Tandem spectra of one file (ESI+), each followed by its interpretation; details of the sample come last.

MsmsSpectrum(spectrum="S1", precursor=470.2020, x=np.array([371.1496, 389.1226, 389.1609, 399.1447, 407.1281, 417.1145, 417.1610, 435.1272, 435.1790, 453.1388]), relInt=np.array([71, 69, 66, 61, 53, 53, 99, 100, 89, 58]), assignment=["C21H23O6+ loss of CH9NO4", "C20H21O8+ loss of C2H11NO2", "", "C22H23O7+ loss of H9NO3", "", "", "", "", "", ""])
Interpretation: The ion is C22H32NO10+. Confidence 0.97. Eluted at 256 s.

MsmsSpectrum(spectrum="S2", precursor=446.1663, z="1+", x=np.array([319.1179, 347.1123, 347.1499, 351.1073, 365.1235, 375.1447, 383.1327, 393.1179, 393.1557, 411.1284]), relInt=np.array([47, 67, 54, 43, 88, 59, 52, 91, 69, 100]), assignment=["C17H19O6+", "C18H19O7+ loss of CH9NO4", "", "C17H19O8+ loss of C2H9NO3", "C18H21O8+ loss of CH7NO3", "", "", "C19H21O9+ loss of 2 H2O + NH3", "", "C19H23O10+ loss of H2O + NH3"])
Interpretation: Best ion formula, uncertain: C19H28NO11+. Confidence 0.69. Eluted at 244 s.

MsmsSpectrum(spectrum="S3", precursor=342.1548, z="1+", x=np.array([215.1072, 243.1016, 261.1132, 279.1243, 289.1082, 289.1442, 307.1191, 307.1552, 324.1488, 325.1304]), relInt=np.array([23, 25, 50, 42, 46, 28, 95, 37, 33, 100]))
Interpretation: Ion C16H24NO7+, likely [M+NH4]+ of C16H20O7; structure open. Eluted at 253 s.

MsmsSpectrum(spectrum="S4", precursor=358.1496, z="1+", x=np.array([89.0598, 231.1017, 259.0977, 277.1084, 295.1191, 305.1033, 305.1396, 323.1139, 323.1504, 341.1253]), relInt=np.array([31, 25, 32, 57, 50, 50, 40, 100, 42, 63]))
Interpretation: Ion C16H24NO8+, likely [M+NH4]+ of C16H20O8; structure open. Eluted at 228 s.

MsmsSpectrum(spectrum="S5", precursor=428.1548, x=np.array([329.1383, 347.1120, 347.1493, 357.1333, 365.1228, 375.1059, 375.1442, 393.1161, 393.1553, 411.1655]), relInt=np.array([56, 36, 62, 38, 35, 33, 79, 59, 100, 42]), assignment=["", "C18H19O7+ loss of CH7NO3", "", "", "C18H21O8+ loss of CH5NO2", "", "", "", "", ""])
Interpretation: Ion C19H26NO10+, likely [M+NH4]+ of C19H22O10; structure open. Confidence 0.91. Eluted at 273 s.

MsmsSpectrum(spectrum="S6", precursor=428.1910, x=np.array([329.1022, 329.1389, 347.1127, 347.1501, 365.1241, 375.1070, 375.1452, 393.1184, 393.1568, 411.1234]), relInt=np.array([39, 37, 63, 33, 43, 59, 52, 100, 45, 59]), assignment=["C18H17O6+ loss of C2H13NO3", "C19H21O5+ loss of CH9NO4", "C18H19O7+ loss of C2H11NO2", "C19H23O6+ loss of CH7NO3", "C18H21O8+ loss of C2H9NO", "", "", "", "", ""])
Interpretation: Ion C20H30NO9+, likely [M+NH4]+ of C20H26O9; structure open. Confidence 0.96. Eluted at 216 s.

MsmsSpectrum(spectrum="S7", precursor=368.1703, z="1+", x=np.array([271.1330, 289.1073, 289.1436, 307.1179, 317.1018, 317.1385, 335.1125, 335.1494, 353.1235, 353.1609]), relInt=np.array([37, 47, 49, 50, 35, 61, 84, 100, 74, 60]), assignment=["C17H19O3+ loss of CH7NO4", "C16H17O5+ loss of C2H9NO2", "C17H21O4+ loss of CH5NO3", "C16H19O6+ loss of C2H7NO", "", "", "", "", "", ""])
Interpretation: Best ion formula, uncertain: C18H26NO7+. Confidence 0.81. Eluted at 263 s.

MsmsSpectrum(spectrum="S8", precursor=365.1710, z="1+", x=np.array([260.1146, 261.1244, 273.1212, 287.1365, 315.1341, 333.1451, 347.1206, 347.1602, 348.1491, 365.1715]), relInt=np.array([4, 4, 4, 3, 11, 10, 4, 23, 3, 100]), assignment=["", "C14H17N2O3+", "C12H19NO6+•", "C13H21NO6+•", "C17H19N2O4+ loss of CH6O2", "C17H21N2O5+ loss of CH4O", "", "C18H23N2O5+ loss of H2O", "", "C18H25N2O6+ (precursor)"])
Interpretation: Ion C18H25N2O6+, likely [M+H]+ of C18H24N2O6; structure open. Confidence 0.84. Eluted at 240 s.

MsmsSpectrum(spectrum="S9", precursor=306.1700, z="1+", x=np.array([96.0808, 228.1383, 253.1072, 256.1339, 260.1659, 271.1185, 274.1443, 288.1256, 288.1606, 306.1713]), relInt=np.array([10, 7, 4, 9, 4, 4, 18, 4, 15, 100]), assignment=["C6H10N+", "C15H18NO+ loss of C2H6O3", "", "C16H18NO2+ loss of CH6O2", "", "", "C16H20NO3+ loss of CH4O", "", "", "C17H24NO4+ (precursor)"])
Interpretation: Ion C17H24NO4+, likely [M+H]+ of C17H23NO4; structure open. Confidence 0.86. Eluted at 223 s.

MsmsSpectrum(spectrum="S10", precursor=398.1807, x=np.array([299.1282, 317.1022, 317.1389, 335.1132, 345.1338, 363.1070, 363.1452, 381.1179, 381.1565, 398.1802]), relInt=np.array([42, 31, 53, 34, 73, 57, 100, 41, 65, 36]), assignment=["C18H19O4+ loss of CH9NO4", "C17H17O6+ loss of C2H11NO2", "C18H21O5+ loss of CH7NO3", "C17H19O7+ loss of C2H9NO", "C19H21O6+ loss of 2 H2O + NH3", "", "", "", "", "C19H28NO8+ (precursor)"])
Interpretation: Ion C19H28NO8+, likely [M+NH4]+ of C19H24O8; structure open. Confidence 0.99. Eluted at 245 s.

MsmsSpectrum(spectrum="S11", precursor=342.1662, z="1+", x=np.array([87.0442, 261.1126, 279.1237, 282.1450, 289.1075, 300.1556, 307.1183, 324.1542, 325.1281, 342.1649]), relInt=np.array([33, 35, 32, 70, 31, 28, 61, 79, 67, 100]), assignment=["C4H7O2+", "", "", "C13H20N3O4+ loss of C2H4O2", "", "C13H22N3O5+ loss of C2H2O", "", "", "", "C15H24N3O6+ (precursor)"])
Interpretation: Best ion formula, uncertain: C15H24N3O6+. Confidence 0.71. Eluted at 247 s.

MsmsSpectrum(spectrum="S12", precursor=416.1919, x=np.array([289.1073, 317.1021, 335.1129, 345.1340, 353.1235, 363.1070, 363.1450, 381.1180, 381.1564, 399.1255]), relInt=np.array([36, 44, 66, 37, 39, 68, 55, 100, 39, 42]), assignment=["C16H17O5+", "C17H17O6+ loss of C2H13NO3", "C17H19O7+ loss of C2H11NO2", "C19H21O6+ loss of H9NO3", "C17H21O8+ loss of C2H9NO", "", "C19H23O7+ loss of 2 H2O + NH3", "", "", ""])
Interpretation: Ion C19H30NO9+, likely [M+NH4]+ of C19H26O9; structure open. Confidence 0.97. Eluted at 216 s.

MsmsSpectrum(spectrum="S13", precursor=347.1605, z="1+", x=np.array([241.0978, 242.1047, 255.1124, 283.1073, 287.1396, 312.1154, 315.1342, 329.1465, 347.1604]), relInt=np.array([18, 5, 4, 5, 4, 4, 100, 4, 49]), assignment=["C14H13N2O2+", "", "", "C16H15N2O3+ loss of C2H8O2", "C16H19N2O3+ loss of C2H4O2", "", "C17H19N2O4+ loss of CH4O", "", "C18H23N2O5+ (precursor)"])
Interpretation: [M+H]+ of C18H22N2O5; a weak lead is COc1cc(-c2nc3c(n2O)C(=O)CC(C)(C)C3)cc(OC)c1OC or something close to it. Confidence 0.50. Eluted at 224 s.

MsmsSpectrum(spectrum="S14", precursor=398.1443, x=np.array([317.1030, 317.1389, 335.1138, 345.0971, 345.1339, 363.1086, 363.1453, 380.1320, 381.1212, 381.1581]), relInt=np.array([51, 52, 50, 45, 72, 100, 81, 55, 78, 54]), assignment=["C17H17O6+ loss of CH7NO3", "", "", "C18H17O7+ loss of 2 H2O + NH3", "", "C18H19O8+ loss of H2O + NH3", "", "", "", ""])
Interpretation: Ion C18H24NO9+, likely [M+NH4]+ of C18H20O9; structure open. Confidence 0.78. Eluted at 207 s.

MsmsSpectrum(spectrum="S15", precursor=280.1544, z="1+", x=np.array([85.0286, 188.1066, 220.0959, 221.0800, 230.1174, 234.1124, 248.1281, 262.1080, 262.1443, 280.1552]), relInt=np.array([60, 8, 8, 7, 8, 14, 13, 18, 33, 100]), assignment=["C4H5O2+", "C12H14NO+ loss of C3H8O3", "", "C12H13O4+ loss of C3H9N", "C14H16NO2+ loss of CH6O2", "C13H16NO3+ loss of C2H6O", "C14H18NO3+ loss of CH4O", "", "C15H20NO3+ loss of H2O", "C15H22NO4+ (precursor)"])
Interpretation: The ion is C15H22NO4+. This scan alone may not settle the call. Confidence 0.96. Eluted at 228 s.

MsmsSpectrum(spectrum="S16", precursor=311.1604, z="1+", x=np.array([124.0758, 154.0501, 248.1284, 275.1310, 276.1241, 279.1344, 293.1106, 293.1488, 294.1326, 311.1611]), relInt=np.array([20, 20, 25, 14, 15, 13, 25, 45, 53, 100]), assignment=["C7H10NO+", "C7H8NO3+", "C14H18NO3+ loss of CH5NO2", "", "C15H18NO4+ loss of H2O + NH3", "C14H19N2O4+ loss of CH4O", "", "C15H21N2O4+ loss of H2O", "", "C15H23N2O5+ (precursor)"])
Interpretation: The ion is C15H23N2O5+. Confidence 0.98. Eluted at 212 s.

MsmsSpectrum(spectrum="S17", precursor=432.2805, z="1+", x=np.array([87.0442, 89.0598, 133.0860, 177.1123, 221.1383, 333.1337, 351.1071, 379.1394, 397.1128, 415.2540]), relInt=np.array([6, 100, 69, 17, 3, 3, 4, 4, 4, 18]), assignment=["C4H7O2+", "C4H9O2+", "C6H13O3+", "C8H17O4+", "", "", "", "", "", "C18H39O10+ loss of NH3"])
Interpretation: Likely Nonaethylene glycol, OCCOCCOCCOCCOCCOCCOCCOCCOCCO (C18H38O10, [M+NH4]+). Class: Organooxygen compounds. Confidence 0.86. Eluted at 224 s.
Ranked candidates for C18H38O10 [M+NH4]+: Nonaethylene glycol, OCCOCCOCCOCCOCCOCCOCCOCCOCCO (0.86); something else (0.14)

MsmsSpectrum(spectrum="S18", precursor=432.1869, x=np.array([87.0442, 89.0598, 133.0859, 177.1122, 221.1383, 415.2539]), relInt=np.array([6, 100, 72, 18, 3, 19]), assignment=["C4H7O2+", "C4H9O2+", "C6H13O3+", "C8H17O4+", "", ""])
Interpretation: Best ion formula, uncertain: C19H30NO10+. Confidence 0.81. Eluted at 234 s.

MsmsSpectrum(spectrum="S19", precursor=388.2542, z="1+", x=np.array([89.0598, 133.0860, 177.1123, 289.1071, 307.1176, 325.1282, 335.1127, 353.1233, 371.1337, 371.2278]), relInt=np.array([100, 68, 19, 7, 9, 6, 12, 14, 6, 25]), assignment=["C4H9O2+", "C6H13O3+", "C8H17O4+", "", "", "", "", "", "", "C16H35O9+ loss of NH3"])
Interpretation: Likely Octaethylene glycol, OCCOCCOCCOCCOCCOCCOCCOCCO (C16H34O9, [M+NH4]+). Class: Organooxygen compounds. Confidence 0.87. Eluted at 211 s.
Ranked candidates for C16H34O9 [M+NH4]+: Octaethylene glycol, OCCOCCOCCOCCOCCOCCOCCOCCO (0.87); something else (0.13)

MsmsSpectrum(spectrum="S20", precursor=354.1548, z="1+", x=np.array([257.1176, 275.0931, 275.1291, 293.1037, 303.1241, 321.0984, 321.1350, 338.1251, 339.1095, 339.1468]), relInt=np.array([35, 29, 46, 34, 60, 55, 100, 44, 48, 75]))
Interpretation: Best ion formula, uncertain: C17H24NO7+. This scan alone may not settle the call. Eluted at 222 s.

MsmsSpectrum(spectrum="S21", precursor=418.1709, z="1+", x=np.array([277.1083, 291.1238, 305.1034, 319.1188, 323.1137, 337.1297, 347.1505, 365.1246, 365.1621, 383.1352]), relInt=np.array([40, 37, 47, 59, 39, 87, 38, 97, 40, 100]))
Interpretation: Ion C18H28NO10+, likely [M+NH4]+ of C18H24O10; structure open. Eluted at 254 s.

MsmsSpectrum(spectrum="S22", precursor=325.1395, z="1+", x=np.array([124.0759, 262.1080, 275.1390, 279.1326, 289.1523, 293.1136, 307.1281, 307.1649, 308.1140, 325.1391]), relInt=np.array([25, 23, 21, 25, 20, 30, 68, 28, 41, 100]), assignment=["C7H10NO+", "C14H16NO4+ loss of CH5NO2", "", "", "", "C14H17N2O5+ loss of CH4O", "C15H19N2O5+ loss of H2O", "", "C15H18NO6+ loss of NH3", "C15H21N2O6+ (precursor)"])
Interpretation: Best ion formula, uncertain: C15H21N2O6+. Confidence 0.79. Eluted at 203 s.

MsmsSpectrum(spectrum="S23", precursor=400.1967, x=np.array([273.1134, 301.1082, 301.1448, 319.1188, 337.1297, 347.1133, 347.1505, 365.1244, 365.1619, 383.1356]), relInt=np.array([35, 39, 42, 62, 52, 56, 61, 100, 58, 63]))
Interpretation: Ion C19H30NO8+, likely [M+NH4]+ of C19H26O8; structure open. Eluted at 259 s.

MsmsSpectrum(spectrum="S24", precursor=370.1498, z="1+", x=np.array([289.1071, 307.1190, 317.1028, 317.1390, 335.1139, 335.1501, 352.1404, 353.1264, 353.1615, 370.1505]), relInt=np.array([48, 45, 49, 48, 100, 51, 48, 90, 35, 36]), assignment=["C16H17O5+ loss of CH7NO3", "", "C17H17O6+ loss of 2 H2O + NH3", "", "", "", "", "", "", "C17H24NO8+ (precursor)"])
Interpretation: The ion is C17H24NO8+. Confidence 0.99. Eluted at 204 s.

MsmsSpectrum(spectrum="S25", precursor=230.1751, z="1+", x=np.array([112.1120, 130.1226, 174.1125, 230.1748]), relInt=np.array([29, 33, 100, 37]), assignment=["C7H14N+", "C7H16NO+", "C8H16NO3+ loss of C4H8", "C12H24NO3+ (precursor)"])
Interpretation: Likely Icaridin, CCC(C)OC(=O)N1CCCCC1CCO (C12H23NO3, [M+H]+). Class: Piperidines. Confidence 0.81. Eluted at 274 s.
Ranked candidates for C12H23NO3 [M+H]+: Icaridin, CCC(C)OC(=O)N1CCCCC1CCO (0.81); something else (0.19)

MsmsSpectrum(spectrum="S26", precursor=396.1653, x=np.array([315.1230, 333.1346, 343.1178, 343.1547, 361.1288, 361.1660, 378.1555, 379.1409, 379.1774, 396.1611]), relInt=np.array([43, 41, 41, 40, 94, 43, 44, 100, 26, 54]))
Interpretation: Losses from the precursor: H2O to 378.1555, H2O + NH3 to 361.1288. Eluted at 264 s.

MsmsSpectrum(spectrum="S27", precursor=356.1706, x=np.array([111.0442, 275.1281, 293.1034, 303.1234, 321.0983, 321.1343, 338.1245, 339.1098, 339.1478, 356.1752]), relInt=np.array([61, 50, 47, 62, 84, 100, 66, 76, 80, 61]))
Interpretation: Losses from the precursor: H2O + NH3 to 321.1343. By mass alone: 111.0442 C6H7O2+. Eluted at 206 s.

MsmsSpectrum(spectrum="S28", precursor=371.2274, z="1+", x=np.array([89.0598, 133.0860, 177.1123, 289.1080, 335.1121, 336.1118, 336.1495, 353.1261, 354.1221, 354.1584]), relInt=np.array([100, 57, 10, 9, 8, 15, 9, 9, 13, 9]), assignment=["C4H9O2+", "C6H13O3+", "C8H17O4+", "", "", "", "", "", "", ""])
Interpretation: [M+H]+ of C16H34O9; best candidate, uncertain: Octaethylene glycol, OCCOCCOCCOCCOCCOCCOCCOCCO. Confidence 0.64. Eluted at 218 s.
Ranked candidates for C16H34O9 [M+H]+: Octaethylene glycol, OCCOCCOCCOCCOCCOCCOCCOCCO (0.64); something else (0.36)

MsmsSpectrum(spectrum="S29", precursor=412.1599, x=np.array([313.1438, 331.1180, 331.1548, 349.1289, 359.1121, 359.1500, 377.1236, 377.1604, 395.1344, 395.1733]), relInt=np.array([47, 53, 49, 52, 51, 67, 100, 74, 72, 48]), assignment=["", "C18H19O6+ loss of CH7NO3", "", "C18H21O7+ loss of CH5NO2", "C19H19O7+ loss of 2 H2O + NH3", "", "C19H21O8+ loss of H2O + NH3", "", "C19H23O9+ loss of NH3", ""])
Interpretation: Ion C19H26NO9+, likely [M+NH4]+ of C19H22O9; structure open. Confidence 0.89. Eluted at 259 s.

MsmsSpectrum(spectrum="S30", precursor=428.1548, x=np.array([329.1389, 347.1127, 347.1498, 357.1337, 365.1239, 375.1065, 375.1450, 393.1180, 393.1562, 411.1193]), relInt=np.array([61, 64, 48, 37, 52, 60, 82, 100, 86, 52]), assignment=["", "C18H19O7+ loss of CH7NO3", "", "", "C18H21O8+ loss of CH5NO2", "", "", "C19H21O9+ loss of H2O + NH3", "", ""])
Interpretation: Ion C19H26NO10+, likely [M+NH4]+ of C19H22O10; structure open. Confidence 0.88. Eluted at 239 s.

MsmsSpectrum(spectrum="S31", precursor=412.1963, x=np.array([313.1440, 331.1181, 331.1551, 349.1289, 359.1125, 359.1500, 377.1237, 377.1611, 395.1350, 395.1743]), relInt=np.array([39, 64, 36, 51, 51, 63, 100, 68, 82, 40]), assignment=["C19H21O4+ loss of CH9NO4", "C18H19O6+ loss of C2H11NO2", "C19H23O5+ loss of CH7NO3", "C18H21O7+ loss of C2H9NO", "", "C20H23O6+ loss of 2 H2O + NH3", "", "", "", ""])
Interpretation: Ion C20H30NO8+, likely [M+NH4]+ of C20H26O8; structure open. Confidence 0.95. Eluted at 255 s.

MsmsSpectrum(spectrum="S32", precursor=386.1810, x=np.array([287.1278, 305.1022, 305.1387, 323.1132, 333.0969, 333.1339, 351.1077, 351.1450, 369.1190, 369.1558]), relInt=np.array([48, 59, 44, 49, 55, 72, 100, 76, 63, 37]), assignment=["C17H19O4+ loss of CH9NO4", "C16H17O6+ loss of C2H11NO2", "C17H21O5+ loss of CH7NO3", "C16H19O7+ loss of C2H9NO", "", "C18H21O6+ loss of 2 H2O + NH3", "", "C18H23O7+ loss of H2O + NH3", "", ""])
Interpretation: Ion C18H28NO8+, likely [M+NH4]+ of C18H24O8; structure open. Confidence 0.99. Eluted at 211 s.

MsmsSpectrum(spectrum="S33", precursor=472.1815, z="1+", x=np.array([327.1231, 345.1338, 355.1177, 359.1131, 373.1288, 391.1396, 401.1183, 419.1310, 437.1475, 455.1598]), relInt=np.array([37, 40, 36, 34, 65, 73, 48, 88, 100, 41]), assignment=["C19H19O5+", "C19H21O6+", "C20H19O6+", "C19H19O7+", "C20H21O7+ loss of CH9NO4", "C20H23O8+ loss of CH7NO3", "", "", "", ""])
Interpretation: Ion C21H30NO11+, likely [M+NH4]+ of C21H26O11; structure open. Confidence 0.97. Eluted at 236 s.

MsmsSpectrum(spectrum="S34", precursor=444.1866, z="1+", x=np.array([345.0968, 345.1340, 363.1073, 363.1451, 373.1290, 381.1182, 391.1017, 391.1398, 409.1128, 409.1535]), relInt=np.array([47, 55, 65, 47, 55, 48, 63, 73, 100, 56]), assignment=["C18H17O7+ loss of C2H13NO3", "C19H21O6+ loss of CH9NO4", "C18H19O8+ loss of C2H11NO2", "C19H23O7+ loss of CH7NO3", "C20H21O7+ loss of H9NO3", "C18H21O9+ loss of C2H9NO", "", "C20H23O8+ loss of 2 H2O + NH3", "", ""])
Interpretation: Ion C20H30NO10+, likely [M+NH4]+ of C20H26O10; structure open. Confidence 0.94. Eluted at 207 s.

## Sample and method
Source given for the study: environmental samples
Mass spectrometer: Q Exactive
Study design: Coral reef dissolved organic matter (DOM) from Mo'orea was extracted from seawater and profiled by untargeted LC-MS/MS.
Material: seawater DOM (PPL extract)
Method: Q Exactive LC-MS/MS, PPL extract
Setting: coral reef, Mo'orea
Dataset: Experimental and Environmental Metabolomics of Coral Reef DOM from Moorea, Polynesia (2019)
